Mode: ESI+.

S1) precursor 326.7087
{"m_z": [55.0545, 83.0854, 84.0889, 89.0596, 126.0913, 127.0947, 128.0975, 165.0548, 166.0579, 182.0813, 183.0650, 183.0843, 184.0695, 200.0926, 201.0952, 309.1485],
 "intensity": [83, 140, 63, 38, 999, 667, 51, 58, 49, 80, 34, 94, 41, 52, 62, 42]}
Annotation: Small ions: 126.0913 C7H12NO+, 83.0854 C6H11+, 55.0545 C4H7+. Retention time: 614 s.

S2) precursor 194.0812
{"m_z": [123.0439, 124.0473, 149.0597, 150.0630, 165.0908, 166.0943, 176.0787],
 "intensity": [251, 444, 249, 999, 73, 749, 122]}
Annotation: Losses from the precursor: CH3NO to 149.0597. Small ions: 123.0439 C7H7O2+. Retention time: 614 s.

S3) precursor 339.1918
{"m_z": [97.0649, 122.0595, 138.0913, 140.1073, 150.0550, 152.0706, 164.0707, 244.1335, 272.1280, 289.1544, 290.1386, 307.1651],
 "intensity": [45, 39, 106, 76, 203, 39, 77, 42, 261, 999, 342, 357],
 "label": ["C6H9O+", "", "C8H12NO+", "C8H14NO+", "C8H8NO2+", "", "C9H10NO2+", "C15H18NO2+ (loss of C2H9NO3)", "C16H18NO3+ (loss of CH9NO2)", "C16H21N2O3+ (loss of CH6O2)", "C16H20NO4+ (loss of CH7NO)", "C16H23N2O4+ (loss of CH4O)"]}
Annotation: Best ion formula, uncertain: C17H27N2O5+. Retention time: 616 s.

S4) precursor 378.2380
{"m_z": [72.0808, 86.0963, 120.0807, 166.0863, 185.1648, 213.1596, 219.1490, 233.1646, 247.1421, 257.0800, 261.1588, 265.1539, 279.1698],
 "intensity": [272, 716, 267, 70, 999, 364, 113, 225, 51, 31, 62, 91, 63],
 "label": ["C4H10N+", "C5H12N+", "C8H10N+", "C9H12NO2+", "C10H21N2O+", "C11H21N2O2+", "C13H19N2O+", "C14H21N2O+", "", "", "C15H21N2O2+", "C14H21N2O3+", "C15H23N2O3+ (loss of C5H9NO)"]}
Annotation: [M+H]+ of C20H31N3O4; a weak lead is Ile-Val-Phe, CCC(C)C(N)C(=O)NC(C(=O)NC(Cc1ccccc1)C(=O)O)C(C)C or something close to it. Retention time: 616 s.
Ranked candidates for C20H31N3O4 [M+H]+: Ile-Val-Phe, CCC(C)C(N)C(=O)NC(C(=O)NC(Cc1ccccc1)C(=O)O)C(C)C 13%; Leu-Val-Phe, CC(C)CC(N)C(=O)NC(C(=O)NC(Cc1ccccc1)C(=O)O)C(C)C 10%; Val-Leu-Phe, CC(C)CC(NC(=O)C(N)C(C)C)C(=O)NC(Cc1ccccc1)C(=O)O 7%; Val-Ile-Phe, CCC(C)C(NC(=O)C(N)C(C)C)C(=O)NC(Cc1ccccc1)C(=O)O 6%; none of these 64%

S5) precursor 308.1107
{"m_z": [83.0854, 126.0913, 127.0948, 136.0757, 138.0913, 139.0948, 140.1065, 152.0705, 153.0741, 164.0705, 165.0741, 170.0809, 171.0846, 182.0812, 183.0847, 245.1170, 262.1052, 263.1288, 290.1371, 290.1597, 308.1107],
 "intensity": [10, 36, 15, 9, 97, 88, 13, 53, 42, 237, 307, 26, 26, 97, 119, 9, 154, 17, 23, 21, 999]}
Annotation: The ion is C18H15N2O3+. The selected precursor is its M+1 isotope peak. Retention time: 618 s.

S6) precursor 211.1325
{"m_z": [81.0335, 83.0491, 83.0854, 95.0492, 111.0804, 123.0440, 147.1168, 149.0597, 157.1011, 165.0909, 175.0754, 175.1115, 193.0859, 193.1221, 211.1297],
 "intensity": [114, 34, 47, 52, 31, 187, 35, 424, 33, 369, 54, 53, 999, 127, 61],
 "label": ["C5H5O+", "", "C6H11+", "C6H7O+", "", "C7H7O2+ (loss of C5H12O)", "", "C9H9O2+ (loss of C3H10O)", "", "C10H13O2+ (loss of C2H6O)", "", "C12H15O+ (loss of 2 H2O)", "", "C12H17O2+ (loss of H2O)", ""]}
Annotation: Ion C12H19O3+, likely [M+H]+ of C12H18O3; structure open. Retention time: 618 s.

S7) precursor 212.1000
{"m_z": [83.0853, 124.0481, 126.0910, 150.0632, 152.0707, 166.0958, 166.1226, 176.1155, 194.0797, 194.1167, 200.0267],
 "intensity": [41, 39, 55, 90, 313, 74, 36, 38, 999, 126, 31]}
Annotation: Unknown. Retention time: 621 s.

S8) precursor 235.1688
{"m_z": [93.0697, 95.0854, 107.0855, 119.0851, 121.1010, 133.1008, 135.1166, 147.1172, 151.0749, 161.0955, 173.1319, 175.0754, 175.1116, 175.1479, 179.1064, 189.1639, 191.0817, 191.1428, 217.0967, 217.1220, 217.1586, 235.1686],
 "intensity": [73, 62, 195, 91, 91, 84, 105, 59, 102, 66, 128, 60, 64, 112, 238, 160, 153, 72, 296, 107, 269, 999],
 "label": ["C7H9+", "C7H11+", "C8H11+", "C9H11+", "C9H13+", "C10H13+", "C10H15+", "C11H15+ (loss of C4H8O2)", "C9H11O2+ (loss of C6H12)", "C11H13O+ (loss of C4H10O)", "C13H17+ (loss of C2H6O2)", "", "C12H15O+ (loss of C3H8O)", "C13H19+ (loss of C2H4O2)", "C11H15O2+ (loss of C4H8)", "C14H21+ (loss of CH2O2)", "", "C13H19O+ (loss of C2H4O)", "", "", "C15H21O+ (loss of H2O)", "C15H23O2+ (precursor)"]}
Annotation: The ion is C15H23O2+. Retention time: 623 s.

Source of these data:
Organism or sample type: Homo sapiens
Preparation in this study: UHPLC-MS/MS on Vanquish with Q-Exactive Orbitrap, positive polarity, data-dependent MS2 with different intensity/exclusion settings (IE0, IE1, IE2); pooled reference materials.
Extract: lyophilized
Method: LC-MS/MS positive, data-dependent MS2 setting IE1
Treatment: omnivore diet
Material: stool
Study: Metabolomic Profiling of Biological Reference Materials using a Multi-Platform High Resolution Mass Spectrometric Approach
Tags: Metabolomics, Biofluid
Repository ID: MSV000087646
